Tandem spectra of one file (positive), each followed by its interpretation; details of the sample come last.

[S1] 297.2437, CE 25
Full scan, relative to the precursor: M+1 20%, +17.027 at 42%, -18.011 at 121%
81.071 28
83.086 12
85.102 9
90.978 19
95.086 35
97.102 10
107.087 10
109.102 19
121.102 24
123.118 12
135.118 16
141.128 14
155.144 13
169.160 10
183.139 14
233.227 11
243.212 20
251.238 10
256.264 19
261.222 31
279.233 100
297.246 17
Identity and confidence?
Ion formula C18H33O3+; adduct and structure open. Retention 14.6 min.
Assigned peaks: 81.071 C6H9+; 83.086 C6H11+; 85.102 C6H13+; 95.086 C7H11+; 97.102 C7H13+; 107.087 C8H11+; 109.102 C8H13+; 121.102 C9H13+; 123.118 C9H15+; 135.118 C10H15+; 141.128 C9H17O+; 155.144 C10H19O+; 169.160 C11H21O+; 183.139 C11H19O2+; 243.212 C18H27+ (3 H2O lost); 251.238 C17H31O+ (CH2O2 lost); 297.246 C18H33O3+ (precursor)

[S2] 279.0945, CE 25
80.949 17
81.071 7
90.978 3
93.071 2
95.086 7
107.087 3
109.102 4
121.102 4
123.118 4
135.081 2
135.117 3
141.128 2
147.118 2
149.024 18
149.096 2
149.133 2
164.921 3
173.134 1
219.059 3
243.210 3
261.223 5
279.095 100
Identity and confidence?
Tentative composition C18H16OP+. This scan alone may not settle the call. The spectrum may be mixed. Retention 14.6 min.

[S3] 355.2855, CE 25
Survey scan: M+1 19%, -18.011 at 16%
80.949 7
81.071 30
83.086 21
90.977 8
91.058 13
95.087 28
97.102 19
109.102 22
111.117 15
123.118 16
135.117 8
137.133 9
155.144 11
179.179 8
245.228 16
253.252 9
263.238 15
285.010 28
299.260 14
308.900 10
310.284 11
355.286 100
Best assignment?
Tentative composition C21H39O4+. Retention 14.6 min.
Assigned peaks: 81.071 C6H9+; 83.086 C6H11+; 95.087 C7H11+; 97.102 C7H13+; 109.102 C8H13+; 111.117 C8H15+; 123.118 C9H15+; 135.117 C10H15+; 137.133 C10H17+; 155.144 C10H19O+; 245.228 C18H29+; 263.238 C18H31O+ (C3H8O3 lost); 299.260 C18H35O3+ (C3H4O lost); 355.286 C21H39O4+ (precursor)

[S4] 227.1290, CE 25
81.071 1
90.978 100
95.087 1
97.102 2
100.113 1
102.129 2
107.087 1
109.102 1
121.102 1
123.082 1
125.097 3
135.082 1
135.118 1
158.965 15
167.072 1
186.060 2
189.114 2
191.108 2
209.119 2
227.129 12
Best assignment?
Tentative composition C12H19O4+. Possibly formed in the source. Much of the strong signal is not assigned to this ion. The spectrum may be mixed. Retention 14.6 min.

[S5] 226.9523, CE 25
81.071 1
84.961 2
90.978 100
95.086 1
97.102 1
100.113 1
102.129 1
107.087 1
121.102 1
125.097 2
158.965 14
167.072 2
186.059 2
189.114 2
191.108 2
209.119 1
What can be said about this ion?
Likely salt cluster ion: C3HO4F3Na3+. Retention 14.6 min.

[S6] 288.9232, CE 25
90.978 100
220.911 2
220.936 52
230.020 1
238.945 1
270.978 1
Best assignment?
Reads as inorganic or metal-containing ion. Retention 14.6 min.

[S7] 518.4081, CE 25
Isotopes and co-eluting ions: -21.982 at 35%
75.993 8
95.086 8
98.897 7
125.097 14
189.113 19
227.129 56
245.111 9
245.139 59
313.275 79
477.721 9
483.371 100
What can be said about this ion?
Tentative composition C28H56NO7+. Retention 14.7 min.
Assigned peaks: 95.086 C7H11+; 125.097 C8H13O+; 189.113 C9H17O4+; 227.129 C12H19O4+; 483.371 C28H51O6+ (H2O + NH3 lost)

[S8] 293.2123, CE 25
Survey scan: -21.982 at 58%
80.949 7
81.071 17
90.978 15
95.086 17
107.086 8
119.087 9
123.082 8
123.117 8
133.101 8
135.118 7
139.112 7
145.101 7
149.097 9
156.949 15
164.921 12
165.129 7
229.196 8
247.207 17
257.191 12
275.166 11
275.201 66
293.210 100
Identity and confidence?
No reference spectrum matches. No confident formula. Precursor loses 2 H2O to 257.191, CH2O2 to 247.207, CH2O2 + H2O to 229.196. Small ions: 165.129 C11H17O+, 135.118 C10H15+, 123.117 C9H15+, 123.082 C8H11O+, 119.087 C9H11+, 107.086 C8H11+, 95.086 C7H11+, 81.071 C6H9+. Retention 14.7 min.

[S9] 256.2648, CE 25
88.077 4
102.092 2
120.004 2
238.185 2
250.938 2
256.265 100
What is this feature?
Tentative composition C16H34NO+. Retention 14.7 min.
Structure candidates for C16H33NO [M+H]+, most likely first: Palmitamide, CCCCCCCCCCCCCCCC(N)=O 30%; none of these 70%
Assigned peaks: 88.077 C4H10NO+; 102.092 C5H12NO+; 256.265 C16H34NO+ (precursor)

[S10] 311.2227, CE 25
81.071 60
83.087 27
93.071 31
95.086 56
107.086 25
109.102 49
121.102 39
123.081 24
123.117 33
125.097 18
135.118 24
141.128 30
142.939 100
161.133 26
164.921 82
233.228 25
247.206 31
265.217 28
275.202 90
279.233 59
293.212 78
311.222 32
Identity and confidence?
Ion formula C18H31O4+; adduct and structure open. The spectrum may be mixed. Retention 14.7 min.
Assigned peaks: 81.071 C6H9+; 83.087 C6H11+; 93.071 C7H9+; 95.086 C7H11+; 107.086 C8H11+; 109.102 C8H13+; 121.102 C9H13+; 123.081 C8H11O+; 123.117 C9H15+; 125.097 C8H13O+; 135.118 C10H15+; 141.128 C9H17O+; 161.133 C12H17+; 233.228 C17H29+ (CH2O4 lost); 275.202 C18H27O2+ (2 H2O lost); 293.212 C18H29O3+ (H2O lost); 311.222 C18H31O4+ (precursor)

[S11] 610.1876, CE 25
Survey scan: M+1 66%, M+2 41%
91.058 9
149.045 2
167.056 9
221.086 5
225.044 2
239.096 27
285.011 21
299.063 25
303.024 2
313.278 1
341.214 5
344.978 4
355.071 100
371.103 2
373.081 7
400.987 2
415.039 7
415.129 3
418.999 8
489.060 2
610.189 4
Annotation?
Reads as siloxane background ion. Retention 14.7 min.

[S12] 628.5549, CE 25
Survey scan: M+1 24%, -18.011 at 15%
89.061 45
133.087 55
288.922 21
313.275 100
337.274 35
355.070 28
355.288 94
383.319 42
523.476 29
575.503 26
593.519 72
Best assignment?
Ion C37H74NO6+, likely [M+NH4]+ of C37H70O6; structure open. Likely class: Glycerolipids. Retention 14.7 min.
Assigned peaks: 313.275 C19H37O3+; 355.288 C21H39O4+; 383.319 C23H43O4+; 523.476 C33H63O4+; 593.519 C37H69O5+ (H2O + NH3 lost)

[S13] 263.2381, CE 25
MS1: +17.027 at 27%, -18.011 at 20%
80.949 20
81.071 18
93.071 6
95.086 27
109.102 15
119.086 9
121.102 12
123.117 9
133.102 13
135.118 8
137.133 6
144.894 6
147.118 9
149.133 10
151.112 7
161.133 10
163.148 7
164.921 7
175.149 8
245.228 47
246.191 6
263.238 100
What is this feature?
Tentatively the lipid FA 18:2 (C18H32O2, [M+H-H2O]+). Retention 14.7 min.
Assigned peaks: 81.071 C6H9+; 93.071 C7H9+; 95.086 C7H11+; 109.102 C8H13+; 119.086 C9H11+; 121.102 C9H13+; 123.117 C9H15+; 133.102 C10H13+; 135.118 C10H15+; 137.133 C10H17+; 147.118 C11H15+; 149.133 C11H17+; 151.112 C10H15O+; 161.133 C12H17+; 163.148 C12H19+; 175.149 C13H19+ (C5H12O lost); 245.228 C18H29+ (H2O lost); 263.238 C18H31O+ (precursor)

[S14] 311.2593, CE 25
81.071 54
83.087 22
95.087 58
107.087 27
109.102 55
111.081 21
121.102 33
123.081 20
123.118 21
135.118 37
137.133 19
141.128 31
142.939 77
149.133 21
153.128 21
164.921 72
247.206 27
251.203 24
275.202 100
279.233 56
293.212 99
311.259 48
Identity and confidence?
Tentative composition C19H35O3+. This spectrum alone may not be enough to confirm it. The spectrum may be mixed. Retention 14.7 min.
Assigned peaks: 81.071 C6H9+; 83.087 C6H11+; 95.087 C7H11+; 107.087 C8H11+; 109.102 C8H13+; 111.081 C7H11O+; 121.102 C9H13+; 123.081 C8H11O+; 123.118 C9H15+; 135.118 C10H15+; 137.133 C10H17+; 141.128 C9H17O+; 149.133 C11H17+; 153.128 C10H17O+; 251.203 C16H27O2+ (C3H8O lost); 311.259 C19H35O3+ (precursor)

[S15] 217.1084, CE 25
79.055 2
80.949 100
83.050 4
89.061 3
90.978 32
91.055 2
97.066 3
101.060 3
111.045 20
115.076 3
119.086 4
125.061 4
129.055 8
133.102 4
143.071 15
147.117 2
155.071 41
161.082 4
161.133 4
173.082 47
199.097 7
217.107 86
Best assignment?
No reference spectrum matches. No confident formula. Small ions: 143.071 C7H11O3+, 129.055 C6H9O3+, 111.045 C6H7O2+. The spectrum may be mixed. Retention 14.7 min.

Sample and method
Organism: Mus musculus
Mass spectrometer: Thermo Q Exactive Plus Orbitrap
Time: 16 weeks
Method: positive mode, reversed phase C18
Treatment: high-fat diet
Genotype: LBP overexpression knock-in (LBP KI/KI)
Material: liver
This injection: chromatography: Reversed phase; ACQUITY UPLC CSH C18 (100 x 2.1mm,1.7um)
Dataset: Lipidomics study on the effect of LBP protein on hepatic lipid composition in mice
